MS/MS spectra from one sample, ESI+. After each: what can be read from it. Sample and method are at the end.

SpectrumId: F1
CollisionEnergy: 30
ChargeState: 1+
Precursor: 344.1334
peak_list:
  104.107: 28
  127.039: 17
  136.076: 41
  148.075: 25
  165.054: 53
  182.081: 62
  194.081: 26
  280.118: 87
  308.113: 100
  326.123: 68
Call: Likely N-Fructosyl tyrosine, O=C(O)C(Cc1ccc(O)cc1)NCC1(O)OC(CO)C(O)C1O or a close isomer (C15H21NO8, [M+H]+). Class: Carboxylic acids and derivatives. RT 3.6 min.
Chance of each structure for C15H21NO8 [M+H]+: N-Fructosyl tyrosine, O=C(O)C(Cc1ccc(O)cc1)NCC1(O)OC(CO)C(O)C1O (0.13) | N-(1-deoxy-fructopyranos-1-yl)-tyrosine betaine, O=C(O)C(Cc1ccc(O)cc1)NCC1(O)OCC(O)C(O)C1O (0.13) | O=C(O)C(Cc1ccc(O)cc1)NCC(=O)C(O)C(O)C(O)CO (0.03) | something else (0.71)
Peak assignments: 326.123: C15H20NO7+ | 308.113: C15H18NO6+ | 280.118: C14H18NO5+ | 194.081: C10H12NO3+ | 182.081: C9H12NO3+ | 165.054: C9H9O3+ | 148.075: C9H10NO+ | 136.076: C8H10NO+ | 127.039: C6H7O3+ | 104.107: C5H14NO+

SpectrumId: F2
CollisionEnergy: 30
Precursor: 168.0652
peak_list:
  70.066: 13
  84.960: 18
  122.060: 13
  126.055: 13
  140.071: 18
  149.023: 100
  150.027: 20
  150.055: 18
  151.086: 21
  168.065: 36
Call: Likely formula C8H9NO3 ([M+H]+, ion C8H10NO3+). RT 3.6 min.

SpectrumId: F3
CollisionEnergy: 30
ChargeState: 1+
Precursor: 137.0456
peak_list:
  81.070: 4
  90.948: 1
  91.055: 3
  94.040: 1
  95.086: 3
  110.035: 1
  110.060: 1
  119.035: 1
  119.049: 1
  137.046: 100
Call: The ion is C5H5N4O+. RT 3.4 min.

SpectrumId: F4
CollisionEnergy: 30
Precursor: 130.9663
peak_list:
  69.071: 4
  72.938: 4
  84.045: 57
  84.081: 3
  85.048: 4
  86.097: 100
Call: Unknown. The spectrum may be mixed. RT 3.5 min.

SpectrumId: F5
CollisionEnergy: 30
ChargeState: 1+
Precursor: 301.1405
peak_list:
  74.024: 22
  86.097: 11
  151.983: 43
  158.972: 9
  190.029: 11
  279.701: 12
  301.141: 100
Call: By mass alone: 86.097 C5H12N+, 74.024 C2H4NO2+. Commonly read as 86.097 (leucine or isoleucine immonium), though other structures fit. RT 3.5 min.

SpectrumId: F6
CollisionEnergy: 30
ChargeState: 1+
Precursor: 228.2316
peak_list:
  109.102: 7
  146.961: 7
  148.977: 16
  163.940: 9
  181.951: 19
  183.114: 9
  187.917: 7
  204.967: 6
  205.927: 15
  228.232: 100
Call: Best ion formula, uncertain: C14H30NO+. This spectrum alone may not be enough to confirm it. The spectrum may be mixed. RT 3.5 min.

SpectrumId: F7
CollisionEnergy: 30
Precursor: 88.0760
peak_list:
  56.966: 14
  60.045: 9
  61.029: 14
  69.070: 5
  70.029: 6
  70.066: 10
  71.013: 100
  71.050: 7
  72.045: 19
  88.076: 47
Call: Best ion formula, uncertain: C4H10NO+. The spectrum may be mixed. RT 3.4 min.

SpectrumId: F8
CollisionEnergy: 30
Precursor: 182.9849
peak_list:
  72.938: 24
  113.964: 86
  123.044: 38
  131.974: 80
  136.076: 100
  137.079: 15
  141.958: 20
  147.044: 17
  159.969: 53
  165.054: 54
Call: No annotation. RT 3.4 min.

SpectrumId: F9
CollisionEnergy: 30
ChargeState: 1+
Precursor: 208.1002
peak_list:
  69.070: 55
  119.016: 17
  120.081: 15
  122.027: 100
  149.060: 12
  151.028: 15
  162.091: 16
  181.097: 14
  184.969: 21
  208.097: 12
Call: Best ion formula, uncertain: C8H18NO3S+. This spectrum alone may not be enough to confirm it. RT 3.5 min.
Chance of each structure for C8H17NO3S [M+H]+: Felinine, CC(C)(CCO)SCC(N)C(=O)O (0.52) | 3-sulfanylpentan-1-ol-cysteine, CCC(CCO)SCC(N)C(=O)O (0.03) | S-(4-hydroxy-3-methylbutan-2-yl)-cysteine, CC(CO)C(C)SCC(N)C(=O)O (0.03) | something else (0.42)
Peak assignments: 122.027: C3H8NO2S+ | 120.081: C8H10N+ | 119.016: C4H7O2S+ | 69.070: C5H9+

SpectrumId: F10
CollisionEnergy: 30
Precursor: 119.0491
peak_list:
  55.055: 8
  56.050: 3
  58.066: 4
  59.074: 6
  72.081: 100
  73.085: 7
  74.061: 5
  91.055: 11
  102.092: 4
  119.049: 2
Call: Best ion formula, uncertain: C8H7O+. Much of the strong signal is not assigned to this ion. The spectrum may be mixed. RT 3.5 min.

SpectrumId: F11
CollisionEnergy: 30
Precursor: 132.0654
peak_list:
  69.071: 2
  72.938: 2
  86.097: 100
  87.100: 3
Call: Best ion formula, uncertain: C5H10NO3+. Much of the strong signal is not assigned to this ion. The spectrum may be mixed. RT 3.4 min.

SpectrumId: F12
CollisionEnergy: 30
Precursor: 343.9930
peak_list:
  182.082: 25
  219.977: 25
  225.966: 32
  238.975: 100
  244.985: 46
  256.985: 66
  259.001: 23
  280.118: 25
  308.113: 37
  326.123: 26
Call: Reads as inorganic or metal-containing ion. RT 3.5 min.

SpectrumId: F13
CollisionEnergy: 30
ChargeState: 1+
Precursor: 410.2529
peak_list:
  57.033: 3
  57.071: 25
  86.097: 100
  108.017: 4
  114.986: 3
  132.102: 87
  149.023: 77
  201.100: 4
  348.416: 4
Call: Best ion formula, uncertain: C22H36NO6+. RT 3.4 min.
Peak assignments: 149.023: C8H5O3+ | 132.102: C6H14NO2+ | 86.097: C5H12N+ | 57.071: C4H9+

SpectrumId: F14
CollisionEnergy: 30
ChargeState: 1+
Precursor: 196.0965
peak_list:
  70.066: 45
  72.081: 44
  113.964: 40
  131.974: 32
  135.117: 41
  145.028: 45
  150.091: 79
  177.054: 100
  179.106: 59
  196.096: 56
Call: Best ion formula, uncertain: C10H14NO3+. RT 3.4 min.

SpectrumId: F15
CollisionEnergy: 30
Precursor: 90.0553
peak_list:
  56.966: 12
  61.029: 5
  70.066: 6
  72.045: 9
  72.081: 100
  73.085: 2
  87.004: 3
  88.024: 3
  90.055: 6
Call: The ion is C3H8NO2+. Much of the strong signal is not assigned to this ion. The spectrum may be mixed. RT 3.4 min.

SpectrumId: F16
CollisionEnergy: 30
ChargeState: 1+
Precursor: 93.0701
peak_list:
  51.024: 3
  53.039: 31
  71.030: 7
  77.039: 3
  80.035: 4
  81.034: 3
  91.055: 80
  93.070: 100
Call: The ion is C7H9+. RT 3.4 min.

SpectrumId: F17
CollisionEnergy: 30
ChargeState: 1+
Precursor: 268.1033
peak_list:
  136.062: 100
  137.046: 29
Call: Likely Adenosine, Nc1ncnc2c1ncn2C1OC(CO)C(O)C1O or a close isomer (C10H13N5O4, [M+H]+). Class: Purine nucleosides. RT 3.4 min.
Chance of each structure for C10H13N5O4 [M+H]+: Adenosine, Nc1ncnc2c1ncn2C1OC(CO)C(O)C1O (0.38) | something else (0.62)
Peak assignments: 137.046: C5H5N4O+ | 136.062: C5H6N5+

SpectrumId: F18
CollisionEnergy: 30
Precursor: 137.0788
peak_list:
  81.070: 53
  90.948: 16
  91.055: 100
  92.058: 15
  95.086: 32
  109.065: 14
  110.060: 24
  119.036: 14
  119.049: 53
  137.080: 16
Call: The ion is C8H10NO+. The selected precursor is its M+1 isotope peak. The spectrum may be mixed. RT 3.5 min.

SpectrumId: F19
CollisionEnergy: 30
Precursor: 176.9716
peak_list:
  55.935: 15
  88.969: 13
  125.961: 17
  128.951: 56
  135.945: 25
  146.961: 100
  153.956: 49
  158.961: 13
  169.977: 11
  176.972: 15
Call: Reads as inorganic or metal-containing ion. RT 3.4 min.

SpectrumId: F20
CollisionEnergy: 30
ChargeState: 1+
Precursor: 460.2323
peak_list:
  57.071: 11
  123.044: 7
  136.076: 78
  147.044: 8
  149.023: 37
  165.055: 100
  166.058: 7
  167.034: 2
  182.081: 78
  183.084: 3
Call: Tentative formulas, best first: C25H34NO7+, score 0.80. Under C25H34NO7+: fragment formulas: 182.081 C9H12NO3+, 165.055 C9H9O3+, 149.023 C8H5O3+, 147.044 C9H7O2+, 123.044 C7H7O2+, 57.071 C4H9+. RT 3.6 min.

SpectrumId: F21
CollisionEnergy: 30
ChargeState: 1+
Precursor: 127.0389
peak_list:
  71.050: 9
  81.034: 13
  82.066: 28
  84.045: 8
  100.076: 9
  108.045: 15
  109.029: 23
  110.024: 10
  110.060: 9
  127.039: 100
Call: The ion is C6H7O3+. RT 3.4 min.

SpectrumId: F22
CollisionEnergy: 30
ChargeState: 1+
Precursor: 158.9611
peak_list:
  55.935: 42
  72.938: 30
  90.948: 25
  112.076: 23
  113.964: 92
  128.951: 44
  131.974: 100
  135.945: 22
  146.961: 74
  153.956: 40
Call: Reads as inorganic or metal-containing ion. RT 3.4 min.

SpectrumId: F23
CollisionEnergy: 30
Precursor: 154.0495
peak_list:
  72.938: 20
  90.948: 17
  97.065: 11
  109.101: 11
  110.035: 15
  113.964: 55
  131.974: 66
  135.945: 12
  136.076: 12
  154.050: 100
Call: Likely formula C7H7NO3 ([M+H]+, ion C7H8NO3+). The spectrum may be mixed. RT 3.6 min.

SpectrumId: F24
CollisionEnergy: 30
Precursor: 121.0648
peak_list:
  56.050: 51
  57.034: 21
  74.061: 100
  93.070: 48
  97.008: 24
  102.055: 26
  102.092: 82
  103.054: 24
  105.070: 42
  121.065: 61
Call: Best ion formula, uncertain: C8H9O+. This spectrum alone may not be enough to confirm it. The spectrum may be mixed. RT 3.4 min.

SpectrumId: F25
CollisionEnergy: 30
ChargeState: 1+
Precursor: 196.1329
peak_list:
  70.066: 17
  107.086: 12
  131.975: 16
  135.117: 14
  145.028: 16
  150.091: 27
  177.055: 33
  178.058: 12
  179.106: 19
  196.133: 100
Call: The ion is C11H18NO2+. The spectrum may be mixed. RT 3.6 min.

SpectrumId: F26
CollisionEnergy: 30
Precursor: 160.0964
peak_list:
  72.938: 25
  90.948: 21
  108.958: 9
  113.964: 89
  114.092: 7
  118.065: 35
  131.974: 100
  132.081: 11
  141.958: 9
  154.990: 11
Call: Best ion formula, uncertain: C7H14NO3+. Much of the strong signal is not assigned to this ion. The spectrum may be mixed. RT 3.6 min.

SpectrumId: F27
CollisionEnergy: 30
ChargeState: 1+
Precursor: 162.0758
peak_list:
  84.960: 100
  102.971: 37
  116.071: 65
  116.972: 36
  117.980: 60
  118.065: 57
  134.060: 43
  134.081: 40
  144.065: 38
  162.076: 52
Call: Likely formula C6H11NO4 ([M+H]+, ion C6H12NO4+). The spectrum may be mixed. RT 3.4 min.

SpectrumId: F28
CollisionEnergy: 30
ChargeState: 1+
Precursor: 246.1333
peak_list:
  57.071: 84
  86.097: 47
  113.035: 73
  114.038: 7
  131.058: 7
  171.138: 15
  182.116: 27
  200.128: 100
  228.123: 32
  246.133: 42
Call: Likely formula C11H19NO5 ([M+H]+, ion C11H20NO5+). Class: Carboxylic acids and derivatives. RT 3.6 min.
Chance of each structure for C11H19NO5 [M+H]+: CC(C)CC(C(=O)O)N1CC(O)CC1C(=O)O (0.24) | CCC(C)C(C(=O)O)N1CC(O)CC1C(=O)O (in silico) (0.05) | something else (0.71)
Peak assignments: 246.133: C11H20NO5+ precursor | 228.123: C11H18NO4+ | 200.128: C10H18NO3+ | 171.138: C10H19O2+ | 86.097: C5H12N+ | 57.071: C4H9+

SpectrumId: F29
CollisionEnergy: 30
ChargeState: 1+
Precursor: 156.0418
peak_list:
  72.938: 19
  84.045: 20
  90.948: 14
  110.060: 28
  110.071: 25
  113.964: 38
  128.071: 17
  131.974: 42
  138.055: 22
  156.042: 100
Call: Best ion formula, uncertain: C8H7NNaO+. May be an in-source fragment. Much of the strong signal is not assigned to this ion. The spectrum may be mixed. RT 3.4 min.

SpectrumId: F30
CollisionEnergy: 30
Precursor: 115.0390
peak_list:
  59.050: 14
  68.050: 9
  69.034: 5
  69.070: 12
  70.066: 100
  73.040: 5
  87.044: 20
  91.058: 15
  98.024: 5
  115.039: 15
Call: Neutral losses: CO to 87.044. By mass alone: 87.044 C4H7O2+, 59.050 C3H7O+. RT 3.4 min.

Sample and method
Sample origin: Mus musculus
MS platform: Thermo Q Exactive Orbitrap
Study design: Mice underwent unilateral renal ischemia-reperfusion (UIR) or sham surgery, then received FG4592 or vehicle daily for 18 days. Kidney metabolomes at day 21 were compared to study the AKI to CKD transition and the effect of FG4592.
Material: kidney
Strain: C57BL/6
Treatment: sham surgery
Time: day 21 after surgery
Method: positive mode
Title: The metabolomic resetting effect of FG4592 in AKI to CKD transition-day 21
